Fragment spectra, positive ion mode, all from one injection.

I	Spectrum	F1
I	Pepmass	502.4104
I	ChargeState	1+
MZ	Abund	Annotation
90.902	20
102.872	22
106.117	24
111.092	25
187.062	34
190.783	22
243.123	1000	C12H19O5+
263.086	21
281.220	25
355.248	347
396.355	25
485.384	802	C28H53O6+ (loss of NH3)
Likely formula C28H52O6 ([M+NH4]+, ion C28H56NO6+). This scan alone may not settle the call. RT = 15.0 min

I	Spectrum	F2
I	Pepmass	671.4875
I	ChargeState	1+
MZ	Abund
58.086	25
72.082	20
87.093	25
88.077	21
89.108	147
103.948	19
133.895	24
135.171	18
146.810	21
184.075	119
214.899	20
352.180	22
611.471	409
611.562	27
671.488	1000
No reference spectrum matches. No formula scored well. Fragments with one fitting formula: 89.108 C4H13N2+, 88.077 C4H10NO+. RT = 14.8 min

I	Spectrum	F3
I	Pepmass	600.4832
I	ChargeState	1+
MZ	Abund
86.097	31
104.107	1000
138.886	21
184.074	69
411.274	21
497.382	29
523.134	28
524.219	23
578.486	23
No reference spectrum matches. Ranked ion formulas (unconfirmed): C32H67NNaO7+ (score 0.35, explains 68%). Fragments with one fitting formula: 104.107 C5H14NO+. Possible markers: 104.107 (choline). RT = 15.2 min

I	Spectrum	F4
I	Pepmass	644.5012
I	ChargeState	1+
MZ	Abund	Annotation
65.026	43
162.081	42
168.983	47
184.075	301
260.902	45
338.415	48
407.369	60
416.393	54
523.194	53
546.526	414	C36H68NO2+ (loss of H3PO4)
568.294	56
626.493	1000	C36H69NO5P+ (loss of H2O)
Tentatively the lipid CerP 36:2;O2 (C36H70NO6P, [M+H]+). This scan alone may not settle the call. RT = 15.0 min

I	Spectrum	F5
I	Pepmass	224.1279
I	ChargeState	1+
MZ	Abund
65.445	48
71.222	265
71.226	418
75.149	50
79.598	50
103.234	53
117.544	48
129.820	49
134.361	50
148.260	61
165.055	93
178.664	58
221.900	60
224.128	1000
Best ion formula, uncertain: C12H18NO3+. This scan alone may not settle the call. RT = 14.9 min

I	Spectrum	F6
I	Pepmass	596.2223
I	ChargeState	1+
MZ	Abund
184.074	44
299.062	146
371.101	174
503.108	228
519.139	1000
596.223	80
Reads as siloxane background ion. This scan alone may not settle the call. RT = 15.2 min

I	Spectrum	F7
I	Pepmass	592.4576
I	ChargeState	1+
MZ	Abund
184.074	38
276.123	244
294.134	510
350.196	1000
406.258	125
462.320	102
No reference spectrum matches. Ranked ion formulas (unconfirmed): C35H62NO6+ (score 0.34, explains 100%). RT = 14.9 min

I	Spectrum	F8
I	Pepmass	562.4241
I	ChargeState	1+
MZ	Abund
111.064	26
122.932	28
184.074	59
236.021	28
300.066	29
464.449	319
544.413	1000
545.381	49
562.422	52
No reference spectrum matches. Ranked ion formulas (unconfirmed): C30H61NO6P+ (score 0.79, explains 73%). If right, neutral C30H60NO6P, [M+H]+. Assuming C30H61NO6P+: fragment formulas: 544.413 C30H59NO5P+, 464.449 C30H58NO2+. Mass differences fit H2O to 544.413. RT = 14.7 min

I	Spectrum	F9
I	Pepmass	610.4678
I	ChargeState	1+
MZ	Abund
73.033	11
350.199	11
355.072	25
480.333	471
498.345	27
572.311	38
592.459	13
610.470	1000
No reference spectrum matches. Ranked ion formulas (unconfirmed): C35H64NO7+ (score 0.61, explains 56%). If right, neutral C35H63NO7, [M+H]+. Assuming C35H64NO7+: fragment formulas: 498.345 C27H48NO7+, 480.333 C27H46NO6+. RT = 15.3 min

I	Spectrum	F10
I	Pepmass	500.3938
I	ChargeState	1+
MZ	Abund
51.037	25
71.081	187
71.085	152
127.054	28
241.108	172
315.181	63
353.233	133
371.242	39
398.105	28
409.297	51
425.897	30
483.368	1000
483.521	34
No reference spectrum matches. Ranked ion formulas (unconfirmed): C26H55NNaO6+ (score 0.14, explains 49%). Fragments with one fitting formula: 71.085 C5H11+. RT = 14.9 min

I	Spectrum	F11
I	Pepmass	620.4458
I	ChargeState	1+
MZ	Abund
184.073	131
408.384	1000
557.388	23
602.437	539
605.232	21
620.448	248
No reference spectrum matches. Ranked ion formulas (unconfirmed): C36H63NO5P+ (score 0.21, explains 74%). RT = 14.7 min

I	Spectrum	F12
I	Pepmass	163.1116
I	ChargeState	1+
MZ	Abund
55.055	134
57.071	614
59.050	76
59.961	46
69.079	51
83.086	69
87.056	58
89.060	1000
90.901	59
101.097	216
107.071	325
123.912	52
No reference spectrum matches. No formula scored well. Fragments with one fitting formula: 101.097 C6H13O+, 83.086 C6H11+. RT = 14.9 min

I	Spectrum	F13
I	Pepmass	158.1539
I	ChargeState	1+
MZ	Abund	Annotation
57.071	16	C4H9+
70.987	104
70.992	17
72.896	7
95.124	7
102.092	206	C5H12NO+ (loss of C4H8)
122.839	9
158.154	1000	C9H20NO+ (precursor)
Best ion formula, uncertain: C9H20NO+. RT = 14.8 min

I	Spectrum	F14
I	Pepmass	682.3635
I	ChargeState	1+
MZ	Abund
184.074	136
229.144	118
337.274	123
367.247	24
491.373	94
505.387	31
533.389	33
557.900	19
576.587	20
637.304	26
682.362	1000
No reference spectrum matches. Ranked ion formulas (unconfirmed): C35H56NO10S+ (score 0.09, explains 88%). Mass differences fit C2H7N to 637.304. RT = 15.1 min

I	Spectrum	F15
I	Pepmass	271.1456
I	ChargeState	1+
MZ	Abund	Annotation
57.071	86	C4H9+
159.021	589	C6H8O3P+
215.083	1000	C10H16O3P+ (loss of C4H8)
245.850	22
Likely formula C14H23O3P ([M+H]+, ion C14H24O3P+). Likely class: Benzene and substituted derivatives. RT = 15.1 min.
Possible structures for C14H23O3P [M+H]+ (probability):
  (2,4-ditert-butylphenyl) dihydrogen phosphite, CC(C)(C)c1ccc(OP(O)O)c(C(C)(C)C)c1 (0.19)
  other (0.81)

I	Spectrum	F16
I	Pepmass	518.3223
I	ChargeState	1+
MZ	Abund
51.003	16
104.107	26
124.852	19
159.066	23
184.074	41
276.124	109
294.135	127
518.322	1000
Best ion formula, uncertain: C24H50NNaO7P+. This scan alone may not settle the call. RT = 15.0 min

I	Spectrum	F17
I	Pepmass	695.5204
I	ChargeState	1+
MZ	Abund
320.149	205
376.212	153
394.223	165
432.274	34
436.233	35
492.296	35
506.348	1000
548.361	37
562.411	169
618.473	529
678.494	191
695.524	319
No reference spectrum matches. No formula scored well. RT = 14.6 min

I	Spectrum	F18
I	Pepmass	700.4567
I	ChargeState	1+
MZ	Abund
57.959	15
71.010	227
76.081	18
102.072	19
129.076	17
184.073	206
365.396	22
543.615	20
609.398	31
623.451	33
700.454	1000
Best ion formula, uncertain: C37H67NO9P+. RT = 14.9 min

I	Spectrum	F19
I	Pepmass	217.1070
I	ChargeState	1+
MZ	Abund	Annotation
78.948	22
89.061	42	C4H9O2+
101.061	37	C5H9O2+
111.044	227	C6H7O2+
129.055	98	C6H9O3+ (loss of C4H8O2)
155.070	343	C8H11O3+ (loss of C2H6O2)
173.081	713	C8H13O4+ (loss of C2H4O)
199.097	88	C10H15O4+ (loss of H2O)
199.899	22
217.107	1000	C10H17O5+ (precursor)
Likely formula C10H16O5 ([M+H]+, ion C10H17O5+). This scan alone may not settle the call. RT = 15.3 min.
Possible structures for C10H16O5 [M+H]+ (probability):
  Lactone G (AA-DEG), O=C1CCCCC(=O)OCCOCCO1 (0.45)
  other (0.55)

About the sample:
Instrument: Q Exactive
Material: lipid standard mix
Run type: standard
Study: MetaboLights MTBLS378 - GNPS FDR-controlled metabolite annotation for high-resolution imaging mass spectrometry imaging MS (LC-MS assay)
